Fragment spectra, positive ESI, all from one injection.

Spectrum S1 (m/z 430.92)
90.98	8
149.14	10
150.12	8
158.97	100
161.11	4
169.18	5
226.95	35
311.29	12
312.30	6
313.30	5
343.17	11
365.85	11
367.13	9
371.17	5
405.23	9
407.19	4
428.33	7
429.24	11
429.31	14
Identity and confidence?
Reads as inorganic or metal-containing ion. A better scan would help confirm this. RT = 10.6 min

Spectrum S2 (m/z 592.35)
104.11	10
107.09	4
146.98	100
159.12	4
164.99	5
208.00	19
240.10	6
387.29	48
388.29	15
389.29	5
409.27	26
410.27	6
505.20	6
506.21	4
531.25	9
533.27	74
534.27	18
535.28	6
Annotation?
Probably LPC 22:5, C30H52NO7P, as [M+Na]+. RT = 6.1 min

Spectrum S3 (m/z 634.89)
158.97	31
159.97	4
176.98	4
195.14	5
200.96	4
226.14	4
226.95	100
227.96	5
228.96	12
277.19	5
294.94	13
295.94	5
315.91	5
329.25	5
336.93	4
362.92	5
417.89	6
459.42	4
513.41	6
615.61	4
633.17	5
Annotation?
Reads as inorganic or metal-containing ion. RT = 10.3 min

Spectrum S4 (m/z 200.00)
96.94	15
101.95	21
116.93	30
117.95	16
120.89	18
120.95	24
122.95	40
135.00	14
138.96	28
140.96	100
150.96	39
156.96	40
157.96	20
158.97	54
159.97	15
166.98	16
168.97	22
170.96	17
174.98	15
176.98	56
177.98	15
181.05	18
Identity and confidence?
Reads as inorganic or metal-containing ion. A better scan would help confirm this. RT = 2.8 min

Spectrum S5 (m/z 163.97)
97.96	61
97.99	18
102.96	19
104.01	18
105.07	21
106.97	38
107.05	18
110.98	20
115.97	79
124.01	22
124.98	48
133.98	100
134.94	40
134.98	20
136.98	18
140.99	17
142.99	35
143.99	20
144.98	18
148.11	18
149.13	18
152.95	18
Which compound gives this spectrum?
Reads as inorganic or metal-containing ion. A better scan would help confirm this. RT = 3.3 min

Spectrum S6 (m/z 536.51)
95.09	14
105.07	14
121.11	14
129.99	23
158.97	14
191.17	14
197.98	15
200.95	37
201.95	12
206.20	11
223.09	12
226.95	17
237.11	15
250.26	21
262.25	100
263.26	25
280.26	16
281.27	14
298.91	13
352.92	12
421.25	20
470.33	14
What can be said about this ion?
Best ion formula, uncertain: C34H66NO3+. A better scan would help confirm this. RT = 10.7 min

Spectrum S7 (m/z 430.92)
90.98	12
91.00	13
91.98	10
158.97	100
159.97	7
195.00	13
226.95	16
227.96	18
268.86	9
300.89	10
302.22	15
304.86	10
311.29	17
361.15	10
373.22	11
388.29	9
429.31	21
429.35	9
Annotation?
Reads as inorganic or metal-containing ion. A better scan would help confirm this. RT = 9.4 min

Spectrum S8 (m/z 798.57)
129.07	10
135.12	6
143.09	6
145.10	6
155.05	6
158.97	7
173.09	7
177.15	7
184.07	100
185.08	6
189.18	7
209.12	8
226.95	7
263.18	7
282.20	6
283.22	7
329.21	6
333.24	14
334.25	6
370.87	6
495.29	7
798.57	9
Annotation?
Best ion formula, uncertain: C44H81NO9P+. A better scan would help confirm this. RT = 8.6 min

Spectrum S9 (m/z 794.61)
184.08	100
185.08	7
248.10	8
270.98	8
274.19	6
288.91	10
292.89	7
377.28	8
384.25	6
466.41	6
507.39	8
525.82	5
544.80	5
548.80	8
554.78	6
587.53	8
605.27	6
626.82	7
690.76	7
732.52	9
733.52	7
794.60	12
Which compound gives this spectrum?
Best ion formula, uncertain: C46H85NO7P+. RT = 8.1 min

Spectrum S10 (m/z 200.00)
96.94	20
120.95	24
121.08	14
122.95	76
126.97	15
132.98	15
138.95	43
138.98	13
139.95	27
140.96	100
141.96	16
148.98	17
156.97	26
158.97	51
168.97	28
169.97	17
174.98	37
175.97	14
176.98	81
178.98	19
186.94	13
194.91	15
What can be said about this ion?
Reads as inorganic or metal-containing ion. A better scan would help confirm this. RT = 4.5 min

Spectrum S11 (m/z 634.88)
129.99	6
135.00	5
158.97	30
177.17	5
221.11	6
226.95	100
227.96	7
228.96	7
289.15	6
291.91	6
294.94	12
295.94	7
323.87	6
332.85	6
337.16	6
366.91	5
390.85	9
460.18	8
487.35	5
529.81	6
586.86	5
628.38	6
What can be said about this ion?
Reads as inorganic or metal-containing ion. A better scan would help confirm this. RT = 9.8 min

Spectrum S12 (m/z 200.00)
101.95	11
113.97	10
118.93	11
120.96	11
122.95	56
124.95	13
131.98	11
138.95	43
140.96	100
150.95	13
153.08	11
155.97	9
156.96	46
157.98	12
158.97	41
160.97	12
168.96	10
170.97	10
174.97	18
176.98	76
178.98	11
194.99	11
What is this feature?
Reads as inorganic or metal-containing ion. RT = 2.8 min

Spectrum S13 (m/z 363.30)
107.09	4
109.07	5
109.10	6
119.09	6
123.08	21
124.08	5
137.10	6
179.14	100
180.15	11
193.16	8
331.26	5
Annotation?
Best ion formula, uncertain: C23H39O3+. RT = 8.0 min

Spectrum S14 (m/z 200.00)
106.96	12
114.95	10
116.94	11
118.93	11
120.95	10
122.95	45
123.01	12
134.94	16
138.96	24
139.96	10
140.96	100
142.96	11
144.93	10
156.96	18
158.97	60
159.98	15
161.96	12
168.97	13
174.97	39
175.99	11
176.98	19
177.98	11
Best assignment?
Reads as inorganic or metal-containing ion. A better scan would help confirm this. RT = 2.9 min

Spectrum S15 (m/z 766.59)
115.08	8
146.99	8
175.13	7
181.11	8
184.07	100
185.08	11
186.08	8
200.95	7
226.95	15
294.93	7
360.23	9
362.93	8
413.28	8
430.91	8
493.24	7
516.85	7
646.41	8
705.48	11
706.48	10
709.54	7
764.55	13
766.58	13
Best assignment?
Best ion formula, uncertain: C44H81NO7P+. A better scan would help confirm this. RT = 9.4 min

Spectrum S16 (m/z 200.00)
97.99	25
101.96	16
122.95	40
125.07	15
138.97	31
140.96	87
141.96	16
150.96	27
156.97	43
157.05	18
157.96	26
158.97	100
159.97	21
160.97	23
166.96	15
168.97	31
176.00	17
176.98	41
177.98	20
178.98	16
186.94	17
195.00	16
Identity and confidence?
Reads as inorganic or metal-containing ion. A better scan would help confirm this. RT = 5.1 min

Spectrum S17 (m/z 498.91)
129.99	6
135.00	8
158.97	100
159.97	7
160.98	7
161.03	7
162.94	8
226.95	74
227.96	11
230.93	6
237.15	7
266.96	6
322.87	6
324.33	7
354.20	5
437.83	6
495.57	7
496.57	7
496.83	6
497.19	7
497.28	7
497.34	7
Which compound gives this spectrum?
Reads as inorganic or metal-containing ion. RT = 10.9 min

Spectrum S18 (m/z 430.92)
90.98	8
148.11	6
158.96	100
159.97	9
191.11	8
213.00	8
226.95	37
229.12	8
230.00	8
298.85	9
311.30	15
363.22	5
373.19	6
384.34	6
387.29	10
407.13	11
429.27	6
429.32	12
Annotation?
Reads as inorganic or metal-containing ion. A better scan would help confirm this. RT = 10.0 min

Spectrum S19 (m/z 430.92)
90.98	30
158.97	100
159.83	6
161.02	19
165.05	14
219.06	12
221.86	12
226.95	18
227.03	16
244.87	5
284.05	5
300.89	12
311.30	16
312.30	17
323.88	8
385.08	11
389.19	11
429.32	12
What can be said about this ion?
Reads as inorganic or metal-containing ion. A better scan would help confirm this. RT = 10.0 min

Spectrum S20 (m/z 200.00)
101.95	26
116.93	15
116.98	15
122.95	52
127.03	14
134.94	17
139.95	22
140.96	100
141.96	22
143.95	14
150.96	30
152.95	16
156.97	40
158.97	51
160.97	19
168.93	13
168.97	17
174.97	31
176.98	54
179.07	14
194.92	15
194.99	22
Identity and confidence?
Reads as inorganic or metal-containing ion. A better scan would help confirm this. RT = 3.4 min

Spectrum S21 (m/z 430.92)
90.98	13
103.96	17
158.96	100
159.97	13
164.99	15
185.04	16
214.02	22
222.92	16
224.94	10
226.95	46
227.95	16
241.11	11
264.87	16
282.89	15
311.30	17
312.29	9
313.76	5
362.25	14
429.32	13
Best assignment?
Reads as inorganic or metal-containing ion. A better scan would help confirm this. RT = 9.2 min

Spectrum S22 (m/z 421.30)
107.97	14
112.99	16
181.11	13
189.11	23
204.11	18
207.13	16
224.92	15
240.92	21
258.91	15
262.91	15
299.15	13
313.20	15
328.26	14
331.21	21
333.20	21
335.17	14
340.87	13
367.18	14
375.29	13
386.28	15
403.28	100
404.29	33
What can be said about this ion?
Best ion formula, uncertain: C25H41O5+. A better scan would help confirm this. RT = 7.3 min

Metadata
Organism or sample type: Acropora yongei
Instrument: maXis
Material: coral tissue extract
Method: C18 UPLC, positive ESI, maXis Q-TOF
Extract: 70% methanol
Study: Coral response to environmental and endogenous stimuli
